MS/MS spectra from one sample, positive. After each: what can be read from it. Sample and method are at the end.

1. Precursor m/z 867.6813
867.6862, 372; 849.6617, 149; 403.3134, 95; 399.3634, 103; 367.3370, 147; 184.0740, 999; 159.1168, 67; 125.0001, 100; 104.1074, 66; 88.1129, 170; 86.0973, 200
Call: Small ions: 104.1074 C5H14NO+, 88.1129 C5H14N+, 86.0973 C5H12N+. No formula scored well. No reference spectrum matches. RT 970 s.

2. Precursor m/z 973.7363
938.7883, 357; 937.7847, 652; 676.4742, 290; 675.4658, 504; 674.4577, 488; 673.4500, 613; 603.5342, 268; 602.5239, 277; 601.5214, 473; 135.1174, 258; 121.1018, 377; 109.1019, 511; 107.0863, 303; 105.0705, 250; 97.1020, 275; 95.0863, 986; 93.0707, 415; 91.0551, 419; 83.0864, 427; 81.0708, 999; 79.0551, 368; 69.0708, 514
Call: Small ions: 121.1018 C9H13+, 109.1019 C8H13+, 95.0863 C7H11+, 93.0707 C7H9+, 91.0551 C7H7+, 83.0864 C6H11+, 81.0708 C6H9+, 69.0708 C5H9+. No formula scored well. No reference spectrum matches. RT 968 s.

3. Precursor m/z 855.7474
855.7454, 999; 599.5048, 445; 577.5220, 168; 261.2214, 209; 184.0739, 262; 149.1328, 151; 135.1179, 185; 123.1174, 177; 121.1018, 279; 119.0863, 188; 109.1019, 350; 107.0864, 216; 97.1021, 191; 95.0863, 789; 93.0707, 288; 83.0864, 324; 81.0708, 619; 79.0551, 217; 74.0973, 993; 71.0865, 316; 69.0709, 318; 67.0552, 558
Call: Small ions: 109.1019 C8H13+, 95.0863 C7H11+, 83.0864 C6H11+, 81.0708 C6H9+, 74.0973 C4H12N+, 71.0865 C5H11+, 69.0709 C5H9+, 67.0552 C5H7+. No formula scored well. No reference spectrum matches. RT 971 s.

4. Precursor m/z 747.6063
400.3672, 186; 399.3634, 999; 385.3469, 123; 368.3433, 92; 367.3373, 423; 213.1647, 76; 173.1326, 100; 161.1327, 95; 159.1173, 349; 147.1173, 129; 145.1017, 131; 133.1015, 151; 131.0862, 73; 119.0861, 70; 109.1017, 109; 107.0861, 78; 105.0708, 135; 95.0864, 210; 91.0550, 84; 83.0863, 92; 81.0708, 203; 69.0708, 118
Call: Small ions: 159.1173 C12H15+, 147.1173 C11H15+, 145.1017 C11H13+, 109.1017 C8H13+, 105.0708 C8H9+, 95.0864 C7H11+, 81.0708 C6H9+, 69.0708 C5H9+. Ranked ion formulas (unconfirmed): C53H79O2+ (score 0.29, explains 95%). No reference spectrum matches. RT 973 s.

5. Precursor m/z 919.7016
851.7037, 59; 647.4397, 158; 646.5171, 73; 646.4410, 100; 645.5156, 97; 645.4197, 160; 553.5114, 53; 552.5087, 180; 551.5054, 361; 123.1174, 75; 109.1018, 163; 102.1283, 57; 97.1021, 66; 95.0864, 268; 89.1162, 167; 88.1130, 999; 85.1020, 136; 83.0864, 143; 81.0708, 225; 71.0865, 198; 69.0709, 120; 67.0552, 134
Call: Small ions: 109.1018 C8H13+, 95.0864 C7H11+, 88.1130 C5H14N+, 85.1020 C6H13+, 83.0864 C6H11+, 81.0708 C6H9+, 71.0865 C5H11+, 67.0552 C5H7+. No formula scored well. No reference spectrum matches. RT 974 s.

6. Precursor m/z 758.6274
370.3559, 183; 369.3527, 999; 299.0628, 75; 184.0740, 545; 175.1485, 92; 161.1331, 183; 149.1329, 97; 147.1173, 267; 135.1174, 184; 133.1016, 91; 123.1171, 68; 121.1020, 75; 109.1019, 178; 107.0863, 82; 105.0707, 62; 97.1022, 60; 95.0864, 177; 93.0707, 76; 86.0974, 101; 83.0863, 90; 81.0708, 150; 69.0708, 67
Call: Small ions: 161.1331 C12H17+, 147.1173 C11H15+, 135.1174 C10H15+, 133.1016 C10H13+, 109.1019 C8H13+, 95.0864 C7H11+, 86.0974 C5H12N+, 81.0708 C6H9+. No formula scored well. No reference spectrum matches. RT 975 s.

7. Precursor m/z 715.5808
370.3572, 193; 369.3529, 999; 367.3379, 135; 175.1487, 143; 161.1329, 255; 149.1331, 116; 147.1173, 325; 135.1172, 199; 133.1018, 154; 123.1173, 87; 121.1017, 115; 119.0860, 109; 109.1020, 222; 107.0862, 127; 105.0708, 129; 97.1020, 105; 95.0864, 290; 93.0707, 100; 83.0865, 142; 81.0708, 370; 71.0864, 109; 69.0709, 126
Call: Fragments: 369.3529 C27H45+, 81.0708 C6H9+. Tentative composition C47H80KO2+. RT 969 s.

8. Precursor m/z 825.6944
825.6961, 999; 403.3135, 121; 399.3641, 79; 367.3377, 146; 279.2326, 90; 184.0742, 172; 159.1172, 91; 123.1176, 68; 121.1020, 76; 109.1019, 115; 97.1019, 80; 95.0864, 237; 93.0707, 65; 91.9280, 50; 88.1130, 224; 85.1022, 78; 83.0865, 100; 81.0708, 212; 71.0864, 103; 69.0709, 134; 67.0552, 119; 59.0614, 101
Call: Small ions: 109.1019 C8H13+, 95.0864 C7H11+, 88.1130 C5H14N+, 81.0708 C6H9+, 71.0864 C5H11+, 69.0709 C5H9+, 67.0552 C5H7+, 59.0614 C2H7N2+. No formula scored well. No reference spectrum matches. RT 968 s.

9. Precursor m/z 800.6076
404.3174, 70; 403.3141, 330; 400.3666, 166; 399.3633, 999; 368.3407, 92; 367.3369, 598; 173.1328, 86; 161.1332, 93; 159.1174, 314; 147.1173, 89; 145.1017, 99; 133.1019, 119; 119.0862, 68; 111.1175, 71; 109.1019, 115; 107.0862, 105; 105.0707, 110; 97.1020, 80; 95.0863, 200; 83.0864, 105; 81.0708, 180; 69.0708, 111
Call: Small ions: 159.1174 C12H15+, 133.1019 C10H13+, 109.1019 C8H13+, 105.0707 C8H9+, 95.0863 C7H11+, 83.0864 C6H11+, 81.0708 C6H9+, 69.0708 C5H9+. No formula scored well. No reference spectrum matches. RT 971 s.

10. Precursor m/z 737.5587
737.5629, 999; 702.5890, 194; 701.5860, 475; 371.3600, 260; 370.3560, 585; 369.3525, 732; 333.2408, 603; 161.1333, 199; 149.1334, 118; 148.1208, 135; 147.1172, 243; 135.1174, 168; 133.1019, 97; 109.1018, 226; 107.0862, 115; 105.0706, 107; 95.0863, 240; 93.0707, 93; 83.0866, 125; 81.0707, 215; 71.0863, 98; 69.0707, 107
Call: Mass differences fit HCl to 701.5860. Small ions: 161.1333 C12H17+, 149.1334 C11H17+, 135.1174 C10H15+, 109.1018 C8H13+, 107.0862 C8H11+, 95.0863 C7H11+, 83.0866 C6H11+, 81.0707 C6H9+. No formula scored well. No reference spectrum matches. RT 976 s.

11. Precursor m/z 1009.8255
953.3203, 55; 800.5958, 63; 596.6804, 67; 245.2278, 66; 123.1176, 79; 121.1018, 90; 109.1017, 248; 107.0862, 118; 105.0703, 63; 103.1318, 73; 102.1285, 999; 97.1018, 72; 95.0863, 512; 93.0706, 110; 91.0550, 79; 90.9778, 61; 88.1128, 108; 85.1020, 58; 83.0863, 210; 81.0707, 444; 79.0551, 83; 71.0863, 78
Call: Small ions: 109.1017 C8H13+, 107.0862 C8H11+, 102.1285 C6H16N+, 95.0863 C7H11+, 93.0706 C7H9+, 88.1128 C5H14N+, 83.0863 C6H11+, 81.0707 C6H9+. No formula scored well. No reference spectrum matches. RT 971 s.

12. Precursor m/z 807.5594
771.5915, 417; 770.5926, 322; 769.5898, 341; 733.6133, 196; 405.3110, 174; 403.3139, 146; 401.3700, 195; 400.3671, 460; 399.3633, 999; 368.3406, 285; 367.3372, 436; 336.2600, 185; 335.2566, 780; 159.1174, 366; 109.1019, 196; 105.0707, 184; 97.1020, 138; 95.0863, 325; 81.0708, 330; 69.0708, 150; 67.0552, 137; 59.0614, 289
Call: Small ions: 159.1174 C12H15+, 109.1019 C8H13+, 105.0707 C8H9+, 97.1020 C7H13+, 95.0863 C7H11+, 81.0708 C6H9+, 69.0708 C5H9+, 59.0614 C2H7N2+. No formula scored well. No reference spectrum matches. RT 975 s.

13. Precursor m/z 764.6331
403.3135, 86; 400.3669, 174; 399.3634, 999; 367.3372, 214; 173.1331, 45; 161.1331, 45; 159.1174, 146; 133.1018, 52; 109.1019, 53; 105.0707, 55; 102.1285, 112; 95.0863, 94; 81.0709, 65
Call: Small ions: 159.1174 C12H15+, 133.1018 C10H13+, 109.1019 C8H13+, 105.0707 C8H9+, 102.1285 C6H16N+, 95.0863 C7H11+, 81.0709 C6H9+. No formula scored well. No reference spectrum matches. RT 971 s.

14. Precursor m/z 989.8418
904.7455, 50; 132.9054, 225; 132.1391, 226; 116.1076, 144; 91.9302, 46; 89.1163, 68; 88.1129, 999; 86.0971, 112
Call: Small ions: 132.1391 C7H18NO+, 88.1129 C5H14N+, 86.0971 C5H12N+. No formula scored well. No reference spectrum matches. RT 972 s.

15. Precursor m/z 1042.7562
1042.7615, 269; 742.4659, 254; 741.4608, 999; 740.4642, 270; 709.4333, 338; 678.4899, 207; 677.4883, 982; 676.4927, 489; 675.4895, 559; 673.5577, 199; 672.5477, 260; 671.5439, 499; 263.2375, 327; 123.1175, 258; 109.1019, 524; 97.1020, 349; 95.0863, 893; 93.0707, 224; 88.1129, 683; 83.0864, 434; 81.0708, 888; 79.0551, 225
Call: Small ions: 123.1175 C9H15+, 109.1019 C8H13+, 97.1020 C7H13+, 95.0863 C7H11+, 88.1129 C5H14N+, 83.0864 C6H11+, 81.0708 C6H9+, 79.0551 C6H7+. No formula scored well. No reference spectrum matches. RT 968 s.

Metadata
Organism or sample type: Homo sapiens
MS platform: Q-Exactive
Preparation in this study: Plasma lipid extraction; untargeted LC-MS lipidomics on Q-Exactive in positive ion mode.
Material: plasma
Method: positive mode LC-MS, Q-Exactive
Clinical group: early-stage lung cancer
Dataset: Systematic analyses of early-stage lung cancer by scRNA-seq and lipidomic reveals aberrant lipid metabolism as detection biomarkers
